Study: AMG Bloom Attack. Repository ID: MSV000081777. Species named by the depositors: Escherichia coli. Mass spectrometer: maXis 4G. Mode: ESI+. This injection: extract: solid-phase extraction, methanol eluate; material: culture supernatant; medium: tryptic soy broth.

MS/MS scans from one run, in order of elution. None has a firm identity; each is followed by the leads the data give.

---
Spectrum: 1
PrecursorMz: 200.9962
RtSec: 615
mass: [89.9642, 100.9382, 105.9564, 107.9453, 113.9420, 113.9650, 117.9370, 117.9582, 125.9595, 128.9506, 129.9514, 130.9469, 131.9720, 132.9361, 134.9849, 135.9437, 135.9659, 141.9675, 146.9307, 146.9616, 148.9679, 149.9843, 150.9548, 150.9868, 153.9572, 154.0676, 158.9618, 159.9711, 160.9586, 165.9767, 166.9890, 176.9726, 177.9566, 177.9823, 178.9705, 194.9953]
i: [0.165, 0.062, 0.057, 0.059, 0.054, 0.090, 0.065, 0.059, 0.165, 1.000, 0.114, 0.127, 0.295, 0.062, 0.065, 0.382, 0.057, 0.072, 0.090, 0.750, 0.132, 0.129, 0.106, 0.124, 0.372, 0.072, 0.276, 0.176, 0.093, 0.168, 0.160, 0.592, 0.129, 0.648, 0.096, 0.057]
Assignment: Reads as inorganic or metal-containing ion.

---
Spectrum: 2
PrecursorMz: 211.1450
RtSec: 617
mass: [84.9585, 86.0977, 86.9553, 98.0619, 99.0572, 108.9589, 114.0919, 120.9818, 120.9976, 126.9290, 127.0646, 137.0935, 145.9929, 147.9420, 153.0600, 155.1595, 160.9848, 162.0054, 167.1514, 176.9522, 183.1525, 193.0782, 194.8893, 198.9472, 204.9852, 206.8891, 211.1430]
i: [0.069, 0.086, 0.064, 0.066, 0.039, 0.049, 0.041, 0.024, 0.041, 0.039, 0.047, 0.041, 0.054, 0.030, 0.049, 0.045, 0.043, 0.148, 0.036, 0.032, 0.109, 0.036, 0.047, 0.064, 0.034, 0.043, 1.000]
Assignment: Tentative composition C11H19N2O2+. A better scan would help confirm this.

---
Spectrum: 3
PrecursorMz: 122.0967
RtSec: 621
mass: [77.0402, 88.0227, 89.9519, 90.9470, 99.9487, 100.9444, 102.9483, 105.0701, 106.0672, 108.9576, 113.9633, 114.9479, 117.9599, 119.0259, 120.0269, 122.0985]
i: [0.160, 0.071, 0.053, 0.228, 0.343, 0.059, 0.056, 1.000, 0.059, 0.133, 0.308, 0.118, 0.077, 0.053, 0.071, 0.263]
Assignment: Composition C8H12N+; not identified further. Some main peaks are unassigned, so the spectrum may be mixed.

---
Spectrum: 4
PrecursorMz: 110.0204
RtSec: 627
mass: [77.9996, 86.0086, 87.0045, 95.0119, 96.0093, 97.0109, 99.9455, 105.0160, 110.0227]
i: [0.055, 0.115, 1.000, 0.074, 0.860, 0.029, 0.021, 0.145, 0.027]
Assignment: Probably not a sample metabolite as such: magnesium adduct ion, MgC2H4N3O+. A better scan would help confirm this.

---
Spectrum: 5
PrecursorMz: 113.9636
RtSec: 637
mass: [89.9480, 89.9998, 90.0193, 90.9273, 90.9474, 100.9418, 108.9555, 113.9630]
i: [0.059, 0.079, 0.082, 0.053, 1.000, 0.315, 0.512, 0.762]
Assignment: Reads as inorganic or metal-containing ion.

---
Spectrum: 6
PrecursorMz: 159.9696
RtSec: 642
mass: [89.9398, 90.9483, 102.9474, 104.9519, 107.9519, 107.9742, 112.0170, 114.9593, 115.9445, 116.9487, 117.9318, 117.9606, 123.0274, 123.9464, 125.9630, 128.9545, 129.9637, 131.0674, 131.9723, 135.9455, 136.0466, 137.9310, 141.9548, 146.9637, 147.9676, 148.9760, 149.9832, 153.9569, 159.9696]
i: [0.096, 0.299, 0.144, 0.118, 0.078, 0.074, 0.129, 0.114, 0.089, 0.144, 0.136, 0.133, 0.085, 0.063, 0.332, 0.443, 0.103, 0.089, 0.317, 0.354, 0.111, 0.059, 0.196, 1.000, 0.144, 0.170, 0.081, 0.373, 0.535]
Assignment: Reads as inorganic or metal-containing ion.

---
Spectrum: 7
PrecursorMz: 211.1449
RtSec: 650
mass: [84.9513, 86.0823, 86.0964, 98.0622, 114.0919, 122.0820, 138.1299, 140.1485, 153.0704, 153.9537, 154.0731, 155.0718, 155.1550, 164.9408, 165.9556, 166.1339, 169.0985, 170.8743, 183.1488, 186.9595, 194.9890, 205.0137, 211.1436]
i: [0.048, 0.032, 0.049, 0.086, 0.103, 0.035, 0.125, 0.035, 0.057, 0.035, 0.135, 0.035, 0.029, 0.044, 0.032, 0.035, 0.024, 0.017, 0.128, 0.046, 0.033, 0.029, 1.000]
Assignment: [M+H]+ of C11H18N2O2; probably Cyclo(proline-leucine), CC(C)CC1NC(=O)C2CCCN2C1=O or a near isomer.

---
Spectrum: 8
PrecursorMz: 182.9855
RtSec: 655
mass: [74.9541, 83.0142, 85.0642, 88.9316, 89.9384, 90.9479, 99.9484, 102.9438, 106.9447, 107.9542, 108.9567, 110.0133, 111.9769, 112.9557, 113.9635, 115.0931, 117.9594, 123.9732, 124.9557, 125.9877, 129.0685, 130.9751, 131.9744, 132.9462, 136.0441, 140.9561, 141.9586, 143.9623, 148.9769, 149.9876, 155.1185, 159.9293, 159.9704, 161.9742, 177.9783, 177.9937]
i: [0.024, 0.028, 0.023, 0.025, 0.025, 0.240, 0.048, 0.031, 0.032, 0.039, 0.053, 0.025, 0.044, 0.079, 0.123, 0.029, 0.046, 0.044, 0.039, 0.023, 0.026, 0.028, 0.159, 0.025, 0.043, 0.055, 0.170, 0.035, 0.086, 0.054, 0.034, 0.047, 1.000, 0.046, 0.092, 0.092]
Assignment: Reads as inorganic or metal-containing ion.

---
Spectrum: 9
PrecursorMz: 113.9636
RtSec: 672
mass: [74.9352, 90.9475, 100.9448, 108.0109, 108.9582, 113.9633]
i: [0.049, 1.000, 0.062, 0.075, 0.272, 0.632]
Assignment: Reads as inorganic or metal-containing ion.

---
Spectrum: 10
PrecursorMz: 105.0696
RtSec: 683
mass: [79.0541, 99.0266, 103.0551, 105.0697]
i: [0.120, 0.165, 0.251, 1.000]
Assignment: Composition C8H9+; not identified further.

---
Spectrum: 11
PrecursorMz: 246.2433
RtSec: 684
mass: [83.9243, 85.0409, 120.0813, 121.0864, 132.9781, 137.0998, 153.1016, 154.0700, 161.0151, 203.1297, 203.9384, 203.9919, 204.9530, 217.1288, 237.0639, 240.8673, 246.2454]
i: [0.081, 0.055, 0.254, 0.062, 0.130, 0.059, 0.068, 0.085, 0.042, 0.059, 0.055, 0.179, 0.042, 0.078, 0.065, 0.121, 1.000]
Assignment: Unknown.

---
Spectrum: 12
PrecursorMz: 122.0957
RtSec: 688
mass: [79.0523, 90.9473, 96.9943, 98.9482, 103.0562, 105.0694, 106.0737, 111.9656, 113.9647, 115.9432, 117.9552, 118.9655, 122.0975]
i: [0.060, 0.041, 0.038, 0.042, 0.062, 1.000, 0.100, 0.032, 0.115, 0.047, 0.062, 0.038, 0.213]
ann: [null, null, null, null, null, "C8H9+", null, null, null, null, null, null, "precursor"]
Assignment: Composition C8H12N+; not identified further. A better scan would help confirm this.

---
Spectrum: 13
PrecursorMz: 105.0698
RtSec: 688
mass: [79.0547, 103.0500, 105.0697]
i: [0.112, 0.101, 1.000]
ann: ["C6H7+", null, "precursor"]
Assignment: Composition C8H9+; not identified further.
Chance of each structure for C8H10O [M+H-H2O]+: 0.25 1-Phenylethanol, CC(O)c1ccccc1 | 0.04 1-ethenylcyclohexa-2,4-dien-1-ol, C=CC1(O)C=CC=CC1 | 0.71 not listed

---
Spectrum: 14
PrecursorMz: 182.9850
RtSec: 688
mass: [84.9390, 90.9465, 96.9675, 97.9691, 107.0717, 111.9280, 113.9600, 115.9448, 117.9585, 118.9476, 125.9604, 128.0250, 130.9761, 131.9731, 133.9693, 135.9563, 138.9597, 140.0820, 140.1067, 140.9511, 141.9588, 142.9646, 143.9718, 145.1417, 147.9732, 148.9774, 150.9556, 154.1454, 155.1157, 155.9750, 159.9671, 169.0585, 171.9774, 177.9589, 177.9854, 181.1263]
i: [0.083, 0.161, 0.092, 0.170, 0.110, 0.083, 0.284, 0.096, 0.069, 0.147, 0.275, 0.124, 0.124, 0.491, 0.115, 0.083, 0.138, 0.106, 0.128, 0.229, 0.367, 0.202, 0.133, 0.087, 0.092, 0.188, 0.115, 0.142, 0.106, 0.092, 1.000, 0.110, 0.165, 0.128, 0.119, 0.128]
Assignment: Reads as inorganic or metal-containing ion. A better scan would help confirm this.

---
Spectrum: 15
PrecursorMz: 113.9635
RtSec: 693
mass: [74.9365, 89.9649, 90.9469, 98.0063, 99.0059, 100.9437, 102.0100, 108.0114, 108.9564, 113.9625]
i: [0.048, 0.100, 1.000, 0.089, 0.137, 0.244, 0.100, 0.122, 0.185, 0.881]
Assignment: Reads as inorganic or metal-containing ion.

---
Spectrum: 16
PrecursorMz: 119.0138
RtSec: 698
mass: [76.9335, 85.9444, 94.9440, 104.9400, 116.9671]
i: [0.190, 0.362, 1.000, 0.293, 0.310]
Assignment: Reads as inorganic or metal-containing ion. A better scan would help confirm this.
